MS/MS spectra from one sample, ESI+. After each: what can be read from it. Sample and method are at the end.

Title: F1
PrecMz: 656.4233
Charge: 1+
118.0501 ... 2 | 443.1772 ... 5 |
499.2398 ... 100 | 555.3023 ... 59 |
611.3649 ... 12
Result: Losses from the precursor: C2H7N to 611.3649. Ranked ion formulas (unconfirmed): C31H62NO13+ (score 0.24, explains 100%). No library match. Eluted at 2737 s.

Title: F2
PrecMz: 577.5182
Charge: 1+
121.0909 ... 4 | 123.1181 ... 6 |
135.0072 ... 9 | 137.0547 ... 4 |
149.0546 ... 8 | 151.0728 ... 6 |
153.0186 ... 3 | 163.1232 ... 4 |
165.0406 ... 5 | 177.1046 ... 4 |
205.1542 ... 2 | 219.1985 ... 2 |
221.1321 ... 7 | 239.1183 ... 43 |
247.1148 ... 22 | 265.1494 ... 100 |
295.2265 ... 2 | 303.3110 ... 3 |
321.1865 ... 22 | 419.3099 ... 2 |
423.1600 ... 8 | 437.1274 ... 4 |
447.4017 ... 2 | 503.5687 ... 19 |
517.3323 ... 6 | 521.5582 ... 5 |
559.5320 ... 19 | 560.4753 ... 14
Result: Ion formula C37H69O4+; adduct and structure open. This scan alone may not settle the call. Eluted at 2740 s.

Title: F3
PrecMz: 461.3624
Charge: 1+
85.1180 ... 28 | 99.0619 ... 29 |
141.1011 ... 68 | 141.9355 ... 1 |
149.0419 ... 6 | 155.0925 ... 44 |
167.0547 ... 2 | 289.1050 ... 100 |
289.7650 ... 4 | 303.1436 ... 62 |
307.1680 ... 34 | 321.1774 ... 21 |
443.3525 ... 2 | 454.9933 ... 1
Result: Best ion formula, uncertain: C29H49O4+. Another ion of the same compound would help confirm this. Some main peaks are unassigned, so the spectrum may be mixed. Eluted at 2743 s.

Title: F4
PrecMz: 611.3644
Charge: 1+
355.0705 ... 1 | 356.0706 ... 2 |
443.1772 ... 14 C28H28O3P+ loss of C12H24 | 499.2398 ... 100 C32H36O3P+ loss of C8H16 |
555.3022 ... 18 C36H44O3P+ loss of C4H8 | 611.3641 ... 1 C40H52O3P+ (precursor)
Result: Best ion formula, uncertain: C40H52O3P+. Likely class: Benzene and substituted derivatives. Estimated probability 0.66. Eluted at 2744 s.
Chance of each structure for C40H51O3P [M+H]+: CC(C)(C)c1ccc(OP(Oc2ccc(-c3ccccc3)cc2)Oc2ccc(C(C)(C)C)cc2C(C)(C)C)c(C(C)(C)C)c1 (in silico) 0.10; something else 0.90

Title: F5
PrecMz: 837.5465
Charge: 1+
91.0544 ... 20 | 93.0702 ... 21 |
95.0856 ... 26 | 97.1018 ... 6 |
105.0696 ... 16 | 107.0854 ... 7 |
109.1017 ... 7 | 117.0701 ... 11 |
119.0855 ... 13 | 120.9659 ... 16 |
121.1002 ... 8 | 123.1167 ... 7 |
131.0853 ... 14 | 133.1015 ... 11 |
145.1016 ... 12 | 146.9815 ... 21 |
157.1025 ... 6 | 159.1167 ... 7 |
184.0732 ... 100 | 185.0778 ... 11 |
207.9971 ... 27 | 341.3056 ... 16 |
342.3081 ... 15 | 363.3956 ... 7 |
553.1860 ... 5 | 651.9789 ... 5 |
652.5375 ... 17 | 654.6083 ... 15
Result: Probably PS 40:6, C46H78NO10P, as [M+H]+. What was isolated is the M+1 isotope of that ion. Estimated probability 0.88. Eluted at 2752 s.

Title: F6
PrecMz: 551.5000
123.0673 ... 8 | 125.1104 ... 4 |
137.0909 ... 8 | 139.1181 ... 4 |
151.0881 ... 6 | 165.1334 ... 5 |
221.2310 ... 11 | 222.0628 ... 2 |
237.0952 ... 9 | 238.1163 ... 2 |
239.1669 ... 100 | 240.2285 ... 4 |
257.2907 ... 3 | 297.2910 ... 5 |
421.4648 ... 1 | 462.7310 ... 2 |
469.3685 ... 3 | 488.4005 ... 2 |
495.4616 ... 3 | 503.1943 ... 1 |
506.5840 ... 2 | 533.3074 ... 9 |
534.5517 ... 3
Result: Ion formula C35H67O4+; adduct and structure open. This scan alone may not settle the call. Eluted at 2758 s.

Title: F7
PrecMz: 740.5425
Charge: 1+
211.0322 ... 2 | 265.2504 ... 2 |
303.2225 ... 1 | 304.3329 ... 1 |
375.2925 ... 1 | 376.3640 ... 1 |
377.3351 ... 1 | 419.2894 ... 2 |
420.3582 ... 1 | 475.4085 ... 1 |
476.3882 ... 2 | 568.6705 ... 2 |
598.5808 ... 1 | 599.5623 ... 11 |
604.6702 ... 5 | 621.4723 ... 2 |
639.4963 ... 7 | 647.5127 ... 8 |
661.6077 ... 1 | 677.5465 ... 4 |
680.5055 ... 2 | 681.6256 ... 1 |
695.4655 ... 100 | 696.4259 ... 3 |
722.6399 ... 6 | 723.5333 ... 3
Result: Best ion formula, uncertain: C38H79NO10P+. Another ion of the same compound would help confirm this. Some main peaks are unassigned, so the spectrum may be mixed. Eluted at 2764 s.

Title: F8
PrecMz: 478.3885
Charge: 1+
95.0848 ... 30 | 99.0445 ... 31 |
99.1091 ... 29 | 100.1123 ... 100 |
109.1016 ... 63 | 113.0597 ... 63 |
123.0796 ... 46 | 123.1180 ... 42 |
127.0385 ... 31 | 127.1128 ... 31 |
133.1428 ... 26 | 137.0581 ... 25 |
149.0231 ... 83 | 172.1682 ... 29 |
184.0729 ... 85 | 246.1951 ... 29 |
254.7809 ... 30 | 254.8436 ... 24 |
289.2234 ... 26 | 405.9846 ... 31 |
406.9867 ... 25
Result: Fragments with one fitting formula: 113.0597 C6H9O2+, 109.1016 C8H13+, 100.1123 C6H14N+, 99.0445 C5H7O2+, 95.0848 C7H11+. Formula: undetermined. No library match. Eluted at 2765 s.

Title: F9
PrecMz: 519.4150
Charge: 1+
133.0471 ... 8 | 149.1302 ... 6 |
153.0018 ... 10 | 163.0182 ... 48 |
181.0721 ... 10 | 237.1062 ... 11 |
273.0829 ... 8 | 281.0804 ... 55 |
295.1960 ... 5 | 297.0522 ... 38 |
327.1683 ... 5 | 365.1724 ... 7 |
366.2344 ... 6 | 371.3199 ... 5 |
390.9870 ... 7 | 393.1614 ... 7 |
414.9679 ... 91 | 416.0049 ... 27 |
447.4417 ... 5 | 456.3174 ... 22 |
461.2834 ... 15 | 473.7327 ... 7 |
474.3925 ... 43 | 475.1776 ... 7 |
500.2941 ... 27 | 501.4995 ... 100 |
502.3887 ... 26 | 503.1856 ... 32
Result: Best ion formula, uncertain: C31H55N2O4+. Some main peaks are unassigned, so the spectrum may be mixed. Eluted at 2771 s.

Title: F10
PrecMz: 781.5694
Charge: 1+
184.0026 ... 100 | 184.9709 ... 19 |
231.1269 ... 13 | 269.1807 ... 4 |
361.2993 ... 17 | 445.2416 ... 7 |
525.3010 ... 3 | 542.3310 ... 5 |
543.2415 ... 13 | 551.5715 ... 15 |
552.6334 ... 4 | 564.5822 ... 7 |
609.5767 ... 3 | 640.6450 ... 16 |
669.6736 ... 3 | 683.7952 ... 3 |
688.9183 ... 3 | 693.6051 ... 4 |
707.5142 ... 7 | 718.7048 ... 4 |
721.9644 ... 6 | 722.6678 ... 7 |
723.4946 ... 4 C36H72N2O10P+ loss of C4H10 | 736.8080 ... 5 |
737.6927 ... 4 | 745.9855 ... 4 |
762.4905 ... 4 | 763.6255 ... 82
Result: Tentatively the lipid PS 34:0 (C40H78NO10P, [M+NH4]+). Estimated probability 0.63. Eluted at 2772 s.

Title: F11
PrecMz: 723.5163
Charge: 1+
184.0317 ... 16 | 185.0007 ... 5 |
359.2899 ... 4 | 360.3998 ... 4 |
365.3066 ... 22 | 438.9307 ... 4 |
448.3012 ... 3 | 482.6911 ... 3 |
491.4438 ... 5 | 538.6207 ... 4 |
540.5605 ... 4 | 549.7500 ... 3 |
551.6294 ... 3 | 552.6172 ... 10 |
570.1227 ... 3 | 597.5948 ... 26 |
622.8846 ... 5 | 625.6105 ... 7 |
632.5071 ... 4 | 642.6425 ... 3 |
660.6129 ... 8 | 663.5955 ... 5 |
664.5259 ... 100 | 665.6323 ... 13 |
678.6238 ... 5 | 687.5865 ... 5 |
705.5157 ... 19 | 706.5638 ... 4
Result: Best ion formula, uncertain: C38H76O10P+. Another ion of the same compound would help confirm this. Some main peaks are unassigned, so the spectrum may be mixed. Eluted at 2773 s.

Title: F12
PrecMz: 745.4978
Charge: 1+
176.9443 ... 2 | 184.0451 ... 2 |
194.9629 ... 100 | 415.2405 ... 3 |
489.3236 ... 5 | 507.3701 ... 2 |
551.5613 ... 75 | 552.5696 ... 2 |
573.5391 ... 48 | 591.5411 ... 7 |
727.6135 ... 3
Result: Best ion formula, uncertain: C38H75NaO10P+. This scan alone may not settle the call. Eluted at 2774 s.

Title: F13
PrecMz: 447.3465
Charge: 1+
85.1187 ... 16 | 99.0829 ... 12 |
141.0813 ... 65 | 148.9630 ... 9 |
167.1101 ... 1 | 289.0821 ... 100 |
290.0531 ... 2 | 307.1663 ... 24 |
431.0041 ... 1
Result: Best ion formula, uncertain: C28H47O4+. This scan alone may not settle the call. Some main peaks are unassigned, so the spectrum may be mixed. Eluted at 2775 s.

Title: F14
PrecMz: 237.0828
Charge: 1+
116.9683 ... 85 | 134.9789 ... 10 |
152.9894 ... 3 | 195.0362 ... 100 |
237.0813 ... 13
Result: Likely calcium adduct ion: CaC8H21O3S+. Estimated probability 0.93. Eluted at 2779 s.

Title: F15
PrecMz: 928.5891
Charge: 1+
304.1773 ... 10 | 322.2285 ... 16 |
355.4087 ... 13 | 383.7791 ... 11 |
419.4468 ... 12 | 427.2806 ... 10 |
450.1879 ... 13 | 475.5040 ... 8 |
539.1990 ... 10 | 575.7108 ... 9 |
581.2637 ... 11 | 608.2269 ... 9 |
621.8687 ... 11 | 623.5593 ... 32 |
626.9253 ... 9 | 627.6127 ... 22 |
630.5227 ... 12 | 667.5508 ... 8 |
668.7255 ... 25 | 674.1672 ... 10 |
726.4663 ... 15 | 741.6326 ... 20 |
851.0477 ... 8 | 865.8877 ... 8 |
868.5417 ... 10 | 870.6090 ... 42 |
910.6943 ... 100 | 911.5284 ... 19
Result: Best ion formula, uncertain: C49H87NO13P+. Eluted at 2782 s.

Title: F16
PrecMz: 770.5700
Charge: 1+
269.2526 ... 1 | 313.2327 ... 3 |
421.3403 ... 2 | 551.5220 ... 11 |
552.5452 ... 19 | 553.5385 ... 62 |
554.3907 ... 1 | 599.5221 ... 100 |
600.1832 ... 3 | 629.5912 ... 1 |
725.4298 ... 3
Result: Best ion formula, uncertain: C43H81NO8P+. This scan alone may not settle the call. Eluted at 2784 s.

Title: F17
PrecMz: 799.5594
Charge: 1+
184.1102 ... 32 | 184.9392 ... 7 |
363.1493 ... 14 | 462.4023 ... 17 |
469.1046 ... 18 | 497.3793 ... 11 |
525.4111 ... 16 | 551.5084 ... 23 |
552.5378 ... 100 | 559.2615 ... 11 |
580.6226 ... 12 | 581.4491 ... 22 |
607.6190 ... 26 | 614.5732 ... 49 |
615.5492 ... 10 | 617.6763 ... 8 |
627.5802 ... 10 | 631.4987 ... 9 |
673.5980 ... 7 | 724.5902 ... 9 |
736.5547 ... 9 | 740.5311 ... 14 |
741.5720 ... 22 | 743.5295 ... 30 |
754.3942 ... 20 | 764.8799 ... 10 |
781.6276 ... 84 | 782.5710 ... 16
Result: Best ion formula, uncertain: C43H80N2O9P+. Another ion of the same compound would help confirm this. Eluted at 2790 s.

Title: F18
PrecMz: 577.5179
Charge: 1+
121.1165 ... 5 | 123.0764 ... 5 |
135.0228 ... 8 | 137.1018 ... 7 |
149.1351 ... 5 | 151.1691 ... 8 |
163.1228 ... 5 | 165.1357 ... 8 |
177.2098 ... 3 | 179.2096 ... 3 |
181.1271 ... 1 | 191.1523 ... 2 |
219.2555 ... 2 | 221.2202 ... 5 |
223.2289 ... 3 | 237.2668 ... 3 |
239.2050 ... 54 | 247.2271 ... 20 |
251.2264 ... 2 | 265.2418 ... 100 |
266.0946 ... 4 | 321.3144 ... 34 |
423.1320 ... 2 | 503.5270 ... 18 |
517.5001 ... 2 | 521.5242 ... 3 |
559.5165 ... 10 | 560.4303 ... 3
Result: Ion formula C37H69O4+; adduct and structure open. This scan alone may not settle the call. Eluted at 2803 s.

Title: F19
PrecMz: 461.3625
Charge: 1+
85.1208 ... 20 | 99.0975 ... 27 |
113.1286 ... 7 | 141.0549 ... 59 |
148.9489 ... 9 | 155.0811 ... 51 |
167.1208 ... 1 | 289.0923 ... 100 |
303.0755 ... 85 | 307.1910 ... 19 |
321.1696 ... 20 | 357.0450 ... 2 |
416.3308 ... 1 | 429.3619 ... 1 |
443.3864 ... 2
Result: Best ion formula, uncertain: C29H49O4+. Another ion of the same compound would help confirm this. Some main peaks are unassigned, so the spectrum may be mixed. Eluted at 2810 s.

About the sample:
Sample origin: Mus musculus
Instrument: LTQ Orbitrap Velos
Material: lung
Method: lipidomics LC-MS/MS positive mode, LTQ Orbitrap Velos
Time: 7 days
Project: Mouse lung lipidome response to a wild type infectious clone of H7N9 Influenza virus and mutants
Keywords: omics, lipidomics, H7N9
